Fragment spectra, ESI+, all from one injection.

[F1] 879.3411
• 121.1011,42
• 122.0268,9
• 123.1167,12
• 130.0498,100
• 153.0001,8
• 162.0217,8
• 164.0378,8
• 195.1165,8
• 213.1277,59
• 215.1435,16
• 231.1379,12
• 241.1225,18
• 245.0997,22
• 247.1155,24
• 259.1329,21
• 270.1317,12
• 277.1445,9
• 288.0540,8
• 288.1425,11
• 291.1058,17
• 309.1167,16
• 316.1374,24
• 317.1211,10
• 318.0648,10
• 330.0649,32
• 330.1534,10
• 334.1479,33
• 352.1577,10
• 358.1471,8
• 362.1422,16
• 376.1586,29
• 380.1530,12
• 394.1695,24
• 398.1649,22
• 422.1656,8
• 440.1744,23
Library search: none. Formula: undetermined. By mass alone: 130.0498 C5H8NO3+, 123.1167 C9H15+, 121.1011 C9H13+. tR 7.7 min.

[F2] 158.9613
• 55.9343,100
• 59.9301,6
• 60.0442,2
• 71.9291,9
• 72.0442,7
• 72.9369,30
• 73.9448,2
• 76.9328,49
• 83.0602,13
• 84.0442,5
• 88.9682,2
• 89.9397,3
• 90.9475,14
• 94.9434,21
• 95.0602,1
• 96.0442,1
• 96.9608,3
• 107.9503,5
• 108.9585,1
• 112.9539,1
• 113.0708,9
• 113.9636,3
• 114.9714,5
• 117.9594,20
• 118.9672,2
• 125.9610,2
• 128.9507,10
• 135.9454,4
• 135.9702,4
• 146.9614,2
Reads as inorganic or metal-containing ion. Confidence 0.80. tR 7.8 min.

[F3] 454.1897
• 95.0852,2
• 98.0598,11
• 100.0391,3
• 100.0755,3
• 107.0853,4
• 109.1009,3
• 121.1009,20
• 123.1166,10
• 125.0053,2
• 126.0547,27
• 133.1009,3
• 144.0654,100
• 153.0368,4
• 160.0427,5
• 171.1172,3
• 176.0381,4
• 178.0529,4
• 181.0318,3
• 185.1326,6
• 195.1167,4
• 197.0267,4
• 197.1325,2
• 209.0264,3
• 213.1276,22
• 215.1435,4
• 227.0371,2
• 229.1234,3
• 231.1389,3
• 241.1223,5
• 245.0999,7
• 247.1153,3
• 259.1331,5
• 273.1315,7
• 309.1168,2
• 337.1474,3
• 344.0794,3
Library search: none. Tentative formulas, best first: C22H32NO7S+ (100% of fragment height). Assuming C22H32NO7S+: peaks explained: 273.1315 C17H21OS+, 259.1331 C16H19O3+, 245.0999 C15H17OS+, 241.1223 C16H17O2+, 215.1435 C15H19O+, 213.1276 C15H17O+, 195.1167 C15H15+, 185.1326 C14H17+, 160.0427 C6H10NO2S+, 153.0368 C8H9OS+, 144.0654 C6H10NO3+, 126.0547 C6H8NO2+, 123.1166 C9H15+, 121.1009 C9H13+, 98.0598 C5H8NO+. tR 7.9 min.

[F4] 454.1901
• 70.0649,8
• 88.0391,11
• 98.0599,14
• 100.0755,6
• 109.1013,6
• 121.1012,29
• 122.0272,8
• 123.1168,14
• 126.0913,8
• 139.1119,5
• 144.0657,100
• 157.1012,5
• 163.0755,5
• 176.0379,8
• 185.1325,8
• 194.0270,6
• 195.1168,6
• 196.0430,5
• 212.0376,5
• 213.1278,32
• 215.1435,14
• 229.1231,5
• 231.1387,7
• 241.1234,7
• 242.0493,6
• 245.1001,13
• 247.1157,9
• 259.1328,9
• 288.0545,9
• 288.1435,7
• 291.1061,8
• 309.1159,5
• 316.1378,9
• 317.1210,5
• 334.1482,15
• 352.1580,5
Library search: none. Formula: undetermined. By mass alone: 157.1012 C12H13+, 144.0657 C6H10NO3+, 126.0913 C7H12NO+, 123.1168 C9H15+, 121.1012 C9H13+, 109.1013 C8H13+, 100.0755 C5H10NO+, 98.0599 C5H8NO+, 88.0391 C3H6NO2+, 70.0649 C4H8N+. tR 8.0 min.

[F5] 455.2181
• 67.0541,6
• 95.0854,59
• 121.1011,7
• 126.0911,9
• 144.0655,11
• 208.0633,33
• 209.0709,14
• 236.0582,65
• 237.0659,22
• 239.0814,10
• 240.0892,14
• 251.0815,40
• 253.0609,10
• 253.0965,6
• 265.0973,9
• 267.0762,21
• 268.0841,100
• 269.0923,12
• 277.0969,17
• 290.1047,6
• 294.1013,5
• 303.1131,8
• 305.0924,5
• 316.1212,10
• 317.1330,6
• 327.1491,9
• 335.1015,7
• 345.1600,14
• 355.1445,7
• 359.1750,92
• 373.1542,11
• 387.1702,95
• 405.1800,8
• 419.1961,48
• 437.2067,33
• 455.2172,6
Tentatively Streptophenazine J, COC(=O)c1cccc2nc3c(C(O)C(CCCC(C)C(C)O)C(=O)OC)cccc3nc12 or a related isomer (C25H30N2O6, [M+H]+). Likely class: Diazanaphthalenes. Confidence 0.51. tR 8.0 min.
Fragment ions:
- 455.2172 C25H31N2O6+ precursor
- 437.2067 C25H29N2O5+ loss of H2O
- 419.1961 C25H27N2O4+ loss of 2 H2O
- 405.1800 C24H25N2O4+ loss of CH6O2
- 387.1702 C24H23N2O3+ loss of CH8O3
- 373.1542 C23H21N2O3+ loss of C2H10O3
- 359.1750 C23H23N2O2+ loss of C2H8O4
- 355.1445 C23H19N2O2+
- 345.1600 C22H21N2O2+
- 327.1491 C22H19N2O+
- 277.0969 C17H13N2O2+
- 269.0923 C15H13N2O3+
- 268.0841 C15H12N2O3+•
- 267.0762 C15H11N2O3+
- 265.0973 C16H13N2O2+
- 253.0965 C15H13N2O2+
- 253.0609 C14H9N2O3+
- 251.0815 C15H11N2O2+
- 240.0892 C14H12N2O2+•
- 239.0814 C14H11N2O2+
- 237.0659 C14H9N2O2+
- 236.0582 C14H8N2O2+•
- 209.0709 C13H9N2O+
- 208.0633 C13H8N2O+•
- 144.0655 C6H10NO3+
- 126.0911 C7H12NO+
- 121.1011 C9H13+
- 95.0854 C7H11+
- 67.0541 C5H7+

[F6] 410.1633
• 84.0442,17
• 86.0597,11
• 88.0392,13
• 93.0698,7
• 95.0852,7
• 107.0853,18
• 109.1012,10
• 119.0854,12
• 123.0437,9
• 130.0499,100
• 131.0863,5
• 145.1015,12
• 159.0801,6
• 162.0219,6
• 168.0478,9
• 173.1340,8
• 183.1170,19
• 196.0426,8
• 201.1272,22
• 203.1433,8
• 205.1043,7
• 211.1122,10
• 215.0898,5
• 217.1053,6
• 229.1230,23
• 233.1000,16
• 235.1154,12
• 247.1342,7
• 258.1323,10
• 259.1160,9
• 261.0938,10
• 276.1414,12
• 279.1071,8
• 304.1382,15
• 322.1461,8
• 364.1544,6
Likely formula C20H27NO6S ([M+H]+, ion C20H28NO6S+). Likely class: Carboxylic acids and derivatives. Confidence 0.76. tR 8.0 min.
Fragment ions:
- 322.1461 C17H24NO3S+ loss of C3H4O3
- 276.1414 C16H22NOS+
- 261.0938 C15H17O2S+
- 259.1160 C16H19OS+
- 235.1154 C14H19OS+
- 233.1000 C14H17OS+
- 229.1230 C15H17O2+
- 217.1053 C14H17S+
- 215.0898 C14H15S+
- 211.1122 C15H15O+
- 205.1043 C13H17S+
- 203.1433 C14H19O+
- 201.1272 C14H17O+
- 196.0426 C9H10NO2S+
- 183.1170 C14H15+
- 168.0478 C8H10NOS+
- 162.0219 C5H8NO3S+
- 159.0801 C11H11O+
- 145.1015 C11H13+
- 131.0863 C10H11+
- 130.0499 C5H8NO3+
- 123.0437 C7H7O2+
- 119.0854 C9H11+
- 109.1012 C8H13+
- 107.0853 C8H11+
- 95.0852 C7H11+
- 93.0698 C7H9+
- 88.0392 C3H6NO2+
- 86.0597 C4H8NO+
- 84.0442 C4H6NO+

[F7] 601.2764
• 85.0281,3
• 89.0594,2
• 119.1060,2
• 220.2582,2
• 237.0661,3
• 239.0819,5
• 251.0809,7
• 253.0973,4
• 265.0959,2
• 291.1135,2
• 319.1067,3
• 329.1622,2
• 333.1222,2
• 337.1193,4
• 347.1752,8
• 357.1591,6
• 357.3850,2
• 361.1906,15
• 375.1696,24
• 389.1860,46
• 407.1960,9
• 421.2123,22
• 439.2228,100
Likely formula C31H40N2O10 ([M+H]+, ion C31H41N2O10+). Likely class: Diazanaphthalenes. Confidence 0.86. tR 8.1 min.
Fragment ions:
- 439.2228 C25H31N2O5+
- 421.2123 C25H29N2O4+
- 407.1960 C24H27N2O4+
- 389.1860 C24H25N2O3+
- 375.1696 C23H23N2O3+
- 361.1906 C23H25N2O2+
- 347.1752 C22H23N2O2+
- 337.1193 C19H17N2O4+
- 251.0809 C15H11N2O2+
- 239.0819 C14H11N2O2+

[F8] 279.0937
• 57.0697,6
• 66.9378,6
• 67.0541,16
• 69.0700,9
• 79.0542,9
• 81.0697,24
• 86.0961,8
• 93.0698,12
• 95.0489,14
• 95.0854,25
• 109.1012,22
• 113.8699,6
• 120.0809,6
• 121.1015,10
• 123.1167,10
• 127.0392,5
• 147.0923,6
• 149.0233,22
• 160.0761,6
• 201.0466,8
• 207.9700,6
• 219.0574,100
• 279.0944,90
Ion formula C18H16OP+; adduct and structure open. tR 8.1 min.

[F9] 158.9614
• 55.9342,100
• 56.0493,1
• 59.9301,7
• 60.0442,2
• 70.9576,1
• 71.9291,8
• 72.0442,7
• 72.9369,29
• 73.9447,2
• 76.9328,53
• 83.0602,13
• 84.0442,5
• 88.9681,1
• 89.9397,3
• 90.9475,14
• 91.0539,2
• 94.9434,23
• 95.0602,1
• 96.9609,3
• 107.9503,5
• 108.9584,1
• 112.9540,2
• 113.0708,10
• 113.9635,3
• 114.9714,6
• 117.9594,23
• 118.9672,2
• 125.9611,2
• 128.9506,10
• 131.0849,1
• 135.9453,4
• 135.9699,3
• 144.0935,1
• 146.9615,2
Reads as inorganic or metal-containing ion. Confidence 0.80. tR 8.1 min.

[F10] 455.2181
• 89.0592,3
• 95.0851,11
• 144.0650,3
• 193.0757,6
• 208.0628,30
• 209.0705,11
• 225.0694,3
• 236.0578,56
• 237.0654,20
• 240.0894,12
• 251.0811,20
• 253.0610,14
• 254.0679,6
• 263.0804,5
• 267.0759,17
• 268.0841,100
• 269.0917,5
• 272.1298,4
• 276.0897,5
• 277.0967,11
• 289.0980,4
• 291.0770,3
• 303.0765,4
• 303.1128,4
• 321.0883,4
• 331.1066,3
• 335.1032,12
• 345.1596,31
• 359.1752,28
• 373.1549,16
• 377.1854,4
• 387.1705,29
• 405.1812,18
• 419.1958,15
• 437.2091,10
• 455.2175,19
Tentatively Streptophenazine J, COC(=O)c1cccc2nc3c(C(O)C(CCCC(C)C(C)O)C(=O)OC)cccc3nc12 or a related isomer (C25H30N2O6, [M+H]+). Confidence 0.51. tR 8.1 min.
Fragment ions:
- 455.2175 C25H31N2O6+ precursor
- 419.1958 C25H27N2O4+ loss of 2 H2O
- 405.1812 C24H25N2O4+ loss of CH6O2
- 387.1705 C24H23N2O3+ loss of CH8O3
- 373.1549 C23H21N2O3+ loss of C2H10O3
- 359.1752 C23H23N2O2+ loss of C2H8O4
- 345.1596 C22H21N2O2+
- 277.0967 C17H13N2O2+
- 269.0917 C15H13N2O3+
- 268.0841 C15H12N2O3+•
- 267.0759 C15H11N2O3+
- 253.0610 C14H9N2O3+
- 251.0811 C15H11N2O2+
- 240.0894 C14H12N2O2+•
- 237.0654 C14H9N2O2+
- 236.0578 C14H8N2O2+•
- 209.0705 C13H9N2O+
- 208.0628 C13H8N2O+•
- 193.0757 C13H9N2+
- 95.0851 C7H11+

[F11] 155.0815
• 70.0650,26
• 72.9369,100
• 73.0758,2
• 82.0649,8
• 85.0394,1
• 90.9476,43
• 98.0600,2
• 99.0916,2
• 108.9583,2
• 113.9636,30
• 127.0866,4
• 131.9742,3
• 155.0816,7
Tentative composition C7H11N2O2+. Much of the strong signal is not assigned to this ion. tR 8.2 min.

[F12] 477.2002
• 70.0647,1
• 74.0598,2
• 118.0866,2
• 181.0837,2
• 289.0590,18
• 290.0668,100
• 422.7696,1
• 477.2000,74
Likely formula C25H30N2O6 ([M+Na]+, ion C25H30N2NaO6+). Likely class: Diazanaphthalenes. Confidence 0.85. tR 8.2 min.
Fragment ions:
- 477.2000 C25H30N2NaO6+ precursor
- 290.0668 C14H12NO6+
- 289.0590 C15H10N2NaO3+
Chance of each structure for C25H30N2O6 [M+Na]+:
- Streptophenazine I, COC(=O)c1cccc2nc3c(C(O)C(CCCCC(C)(C)O)C(=O)OC)cccc3nc12 (0.13)
- Streptophenazine J, COC(=O)c1cccc2nc3c(C(O)C(CCCC(C)C(C)O)C(=O)OC)cccc3nc12 (0.11)
- other (0.76)

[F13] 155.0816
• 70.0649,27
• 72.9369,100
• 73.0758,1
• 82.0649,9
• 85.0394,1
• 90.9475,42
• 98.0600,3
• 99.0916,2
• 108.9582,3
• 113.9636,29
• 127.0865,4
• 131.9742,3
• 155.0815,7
Tentative composition C7H11N2O2+. Much of the strong signal is not assigned to this ion. tR 8.3 min.

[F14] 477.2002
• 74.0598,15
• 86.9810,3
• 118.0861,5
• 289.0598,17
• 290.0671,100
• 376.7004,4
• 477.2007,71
Likely formula C25H30N2O6 ([M+Na]+, ion C25H30N2NaO6+). tR 8.3 min.

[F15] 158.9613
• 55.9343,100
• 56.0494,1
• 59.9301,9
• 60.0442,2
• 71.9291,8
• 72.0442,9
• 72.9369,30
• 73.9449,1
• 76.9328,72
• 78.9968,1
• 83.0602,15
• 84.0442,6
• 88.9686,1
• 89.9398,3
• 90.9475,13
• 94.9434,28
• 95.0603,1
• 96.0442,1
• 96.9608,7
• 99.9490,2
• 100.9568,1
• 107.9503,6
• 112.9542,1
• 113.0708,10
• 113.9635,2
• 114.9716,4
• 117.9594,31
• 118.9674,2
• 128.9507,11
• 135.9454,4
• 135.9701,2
Reads as inorganic or metal-containing ion. Confidence 0.80. tR 8.3 min.

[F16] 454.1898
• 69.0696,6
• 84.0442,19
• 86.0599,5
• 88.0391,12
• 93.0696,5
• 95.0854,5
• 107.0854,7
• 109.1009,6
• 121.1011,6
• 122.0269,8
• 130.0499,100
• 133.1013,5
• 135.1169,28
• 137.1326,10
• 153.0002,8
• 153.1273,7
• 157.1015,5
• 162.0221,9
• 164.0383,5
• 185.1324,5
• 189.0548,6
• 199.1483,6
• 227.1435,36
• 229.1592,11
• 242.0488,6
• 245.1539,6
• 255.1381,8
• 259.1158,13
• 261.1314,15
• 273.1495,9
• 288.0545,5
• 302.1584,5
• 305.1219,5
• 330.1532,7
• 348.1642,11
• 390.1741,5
Tentative composition C22H32NO7S+. Likely class: Carboxylic acids and derivatives. Confidence 0.60. tR 8.4 min.
Fragment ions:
- 390.1741 C21H28NO4S+ loss of CH2O2 + H2O
- 330.1532 C19H24NO2S+
- 288.0545 C11H14NO6S+
- 261.1314 C16H21OS+
- 259.1158 C16H19OS+
- 255.1381 C17H19O2+
- 245.1539 C16H21O2+
- 242.0488 C10H12NO4S+
- 229.1592 C16H21O+
- 227.1435 C16H19O+
- 199.1483 C15H19+
- 189.0548 C11H9O3+
- 185.1324 C14H17+
- 164.0383 C5H10NO3S+
- 162.0221 C5H8NO3S+
- 157.1015 C12H13+
- 153.1273 C10H17O+
- 153.0002 C7H5O2S+
- 137.1326 C10H17+
- 135.1169 C10H15+
- 133.1013 C10H13+
- 130.0499 C5H8NO3+
- 122.0269 C3H8NO2S+
- 121.1011 C9H13+
- 109.1009 C8H13+
- 107.0854 C8H11+
- 95.0854 C7H11+
- 93.0696 C7H9+
- 88.0391 C3H6NO2+
- 86.0599 C4H8NO+
- 84.0442 C4H6NO+
- 69.0696 C5H9+

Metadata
Sample origin: Amycolatopsis japonicum
Instrument: Orbitrap ID-X
Preparation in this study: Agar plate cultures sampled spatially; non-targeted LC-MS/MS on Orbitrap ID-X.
Genotype: EDDS gene deletion mutant
Setting: agar plate
Data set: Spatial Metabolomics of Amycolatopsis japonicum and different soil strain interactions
Tags: Amycolatopsis japonicum, Soil bacteria, Metabolic interaction
